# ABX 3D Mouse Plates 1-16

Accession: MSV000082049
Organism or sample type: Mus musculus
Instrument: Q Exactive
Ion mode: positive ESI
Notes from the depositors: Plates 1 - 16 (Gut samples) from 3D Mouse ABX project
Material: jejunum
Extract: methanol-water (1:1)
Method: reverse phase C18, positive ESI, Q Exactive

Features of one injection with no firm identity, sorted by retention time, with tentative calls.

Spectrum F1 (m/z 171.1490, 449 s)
strong (>30%): 72.045 [C3H6NO+] 89.071 [C3H9N2O+] 171.149 [precursor]
medium (5-30%): 83.086 [C6H11+] 92.049 [C6H6N+] 130.966 148.977
weak (<5%): 55.055 [C4H7+] 93.057 125.961
ID: Tentatively 3-Cyclohexyl-1,1-dimethylurea, CN(C)C(=O)NC1CCCCC1 (C9H18N2O, [M+H]+). Estimated probability 0.58.
Chance of each structure for C9H18N2O [M+H]+: 3-Cyclohexyl-1,1-dimethylurea, CN(C)C(=O)NC1CCCCC1, p=58%; other, p=42%

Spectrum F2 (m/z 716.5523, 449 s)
strong (>30%): 89.060 [C4H9O2+] 133.086 [C6H13O3+]
medium (5-30%): 62.940 84.081 87.044 [C4H7O2+] 118.865 177.112 [C8H17O4+]
weak (<5%): 51.996
ID: Ion C36H78NO12+, likely [M+NH4]+ of C36H74O12; structure open. Likely class: Organooxygen compounds. Estimated probability 0.75.
Chance of each structure for C36H74O12 [M+NH4]+: CCCCCCCCCCCCCCOCCOCCOCCOCCOCCOCCOCCOCCOCCOCCOCCO, p=46%; other, p=54%

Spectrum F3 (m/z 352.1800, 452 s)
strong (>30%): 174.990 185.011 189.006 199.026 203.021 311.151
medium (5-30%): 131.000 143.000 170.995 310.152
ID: Likely metal adduct ion. Estimated probability 0.76.

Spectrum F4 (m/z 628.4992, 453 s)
strong (>30%): 89.060 [C4H9O2+] 133.086 [C6H13O3+]
medium (5-30%): 177.112 [C8H17O4+] 415.254 [C18H39O10+]
weak (<5%): 67.009 87.044 107.071 125.131 409.780 592.885
ID: Tentatively CCCCCCCCCCCCCCOCCOCCOCCOCCOCCOCCOCCOCCOCCO or a related isomer (C32H66O10, [M+NH4]+). Likely class: Organooxygen compounds. Estimated probability 0.66.
Chance of each structure for C32H66O10 [M+NH4]+: CCCCCCCCCCCCCCOCCOCCOCCOCCOCCOCCOCCOCCOCCO, p=66%; other, p=34%

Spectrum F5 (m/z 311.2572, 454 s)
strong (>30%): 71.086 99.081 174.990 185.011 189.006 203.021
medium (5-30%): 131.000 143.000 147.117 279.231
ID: Tentative composition C19H35O3+. Much of the strong signal is not assigned to this ion.

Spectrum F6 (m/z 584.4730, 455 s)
strong (>30%): 89.060 [C4H9O2+] 133.086 [C6H13O3+]
medium (5-30%): 177.112 [C8H17O4+] 371.226 [C16H35O9+]
weak (<5%): 107.070 200.034 205.788 473.004 503.553 550.457
ID: Tentatively CCCCCCCCCCCCCCOCCOCCOCCOCCOCCOCCOCCOCCO or a related isomer (C30H62O9, [M+NH4]+). Estimated probability 0.60.
Chance of each structure for C30H62O9 [M+NH4]+: CCCCCCCCCCCCCCOCCOCCOCCOCCOCCOCCOCCOCCO, p=60%; other, p=40%

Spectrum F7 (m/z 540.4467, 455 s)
strong (>30%): 89.060 133.086
medium (5-30%): 177.112 327.202 [C14H31O8+]
weak (<5%): 61.050 70.088 87.044 221.139 239.151 283.173
ID: Tentatively CCCCCCCCCCCCCCOCCOCCOCCOCCOCCOCCOCCO or a related isomer (C28H58O8, [M+NH4]+). Estimated probability 0.61.
Chance of each structure for C28H58O8 [M+NH4]+: CCCCCCCCCCCCCCOCCOCCOCCOCCOCCOCCOCCO, p=61%; other, p=39%

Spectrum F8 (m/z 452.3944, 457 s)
strong (>30%): 89.060 133.086 239.149 [C10H23O6+]
medium (5-30%): 177.112
weak (<5%): 105.059 151.095 [C6H15O4+] 226.820
ID: Likely CCCCCCCCCCCCCCOCCOCCOCCOCCOCCO or a close isomer (C24H50O6, [M+NH4]+). Likely class: Organooxygen compounds. Estimated probability 0.74.
Chance of each structure for C24H50O6 [M+NH4]+: CCCCCCCCCCCCCCOCCOCCOCCOCCOCCO, p=74%; other, p=26%

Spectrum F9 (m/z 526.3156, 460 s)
strong (>30%): 88.039 [C3H6NO2+] 89.060 [C4H9O2+] 106.050 [C3H8NO3+] 155.010 [C3H8O5P+] 184.073 [C5H15NO4P+] 341.304 [C21H41O3+]
medium (5-30%): 57.070 [C4H9+] 71.086 [C5H11+] 104.107 [C5H14NO+] 133.086 [C6H13O3+]
ID: A weak lead: LPS 18:0, C24H48NO9P, [M+H]+. Estimated probability 0.89.

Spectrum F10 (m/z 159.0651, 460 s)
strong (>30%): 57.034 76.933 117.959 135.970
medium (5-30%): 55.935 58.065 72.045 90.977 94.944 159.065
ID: Ion C7H11O4+, likely [M+H]+ of C7H10O4; structure open.

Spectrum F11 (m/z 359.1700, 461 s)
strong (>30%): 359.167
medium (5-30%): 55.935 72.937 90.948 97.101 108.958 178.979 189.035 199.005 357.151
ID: Reads as iron adduct ion (FeC17H35O2S+). A better scan would help confirm this. Estimated probability 0.82.

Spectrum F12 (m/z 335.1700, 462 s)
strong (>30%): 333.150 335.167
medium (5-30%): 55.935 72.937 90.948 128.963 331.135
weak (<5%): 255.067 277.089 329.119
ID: No annotation.

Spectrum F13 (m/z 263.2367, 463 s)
strong (>30%): 67.055 [C5H7+] 81.070 [C6H9+] 95.085 [C7H11+] 109.101 [C8H13+] 245.226 [C18H29+] 263.237 [precursor]
medium (5-30%): 93.070 [C7H9+] 121.101 [C9H13+] 123.117 [C9H15+] 133.101 [C10H13+]
ID: Ion formula C18H31O+; adduct and structure open. Likely class: Fatty Acyls. Estimated probability 1.00.

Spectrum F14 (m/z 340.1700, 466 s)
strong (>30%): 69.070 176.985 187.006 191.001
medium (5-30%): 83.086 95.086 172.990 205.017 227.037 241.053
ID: Low-mass fragments fit 95.086 C7H11+, 83.086 C6H11+, 69.070 C5H9+.

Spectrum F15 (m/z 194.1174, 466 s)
strong (>30%): 135.044 [C8H7O2+] 194.117 [precursor]
medium (5-30%): 58.066 [C3H8N+]
weak (<5%): 89.060 95.086 107.049 [C7H7O+] 136.048 175.148
ID: Tentatively (4-carboxyphenyl)methyl-trimethylazanium, C[N+](C)(C)Cc1ccc(C(=O)O)cc1 (C11H16NO2, [M]+). Estimated probability 0.58.
Chance of each structure for C11H16NO2 [M]+: (4-carboxyphenyl)methyl-trimethylazanium, C[N+](C)(C)Cc1ccc(C(=O)O)cc1, p=58%; (3-carboxyphenyl)methyl-trimethylazanium, C[N+](C)(C)Cc1cccc(C(=O)O)c1, p=6%; other, p=36%
